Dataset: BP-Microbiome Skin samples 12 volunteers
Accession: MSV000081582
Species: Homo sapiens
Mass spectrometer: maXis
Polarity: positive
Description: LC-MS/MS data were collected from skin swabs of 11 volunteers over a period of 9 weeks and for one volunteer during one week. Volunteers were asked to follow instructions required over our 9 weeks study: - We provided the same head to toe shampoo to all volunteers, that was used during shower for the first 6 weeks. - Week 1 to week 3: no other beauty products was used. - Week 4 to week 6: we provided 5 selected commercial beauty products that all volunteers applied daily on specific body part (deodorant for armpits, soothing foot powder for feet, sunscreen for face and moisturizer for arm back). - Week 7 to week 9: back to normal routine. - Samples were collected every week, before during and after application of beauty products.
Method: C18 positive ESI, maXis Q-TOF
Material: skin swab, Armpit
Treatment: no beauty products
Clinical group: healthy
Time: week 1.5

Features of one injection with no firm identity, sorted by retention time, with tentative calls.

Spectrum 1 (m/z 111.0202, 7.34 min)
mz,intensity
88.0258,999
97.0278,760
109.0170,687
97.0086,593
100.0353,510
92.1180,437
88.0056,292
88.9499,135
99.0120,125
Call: Tentative composition C2H8O3P+. A better scan would help confirm this. Some main peaks are unassigned, so the spectrum may be mixed.

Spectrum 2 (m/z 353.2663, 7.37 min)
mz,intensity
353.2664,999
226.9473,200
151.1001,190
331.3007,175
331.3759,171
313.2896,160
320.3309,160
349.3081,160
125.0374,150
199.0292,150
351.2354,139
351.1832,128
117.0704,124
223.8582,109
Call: Tentative composition C19H38NaO4+. This ion alone may not settle the call. Some main peaks are unassigned, so the spectrum may be mixed.

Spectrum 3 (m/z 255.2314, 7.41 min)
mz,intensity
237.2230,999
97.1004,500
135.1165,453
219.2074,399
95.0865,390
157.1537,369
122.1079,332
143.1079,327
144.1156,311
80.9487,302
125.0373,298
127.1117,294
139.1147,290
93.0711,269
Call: Composition C16H31O2+; not identified further.
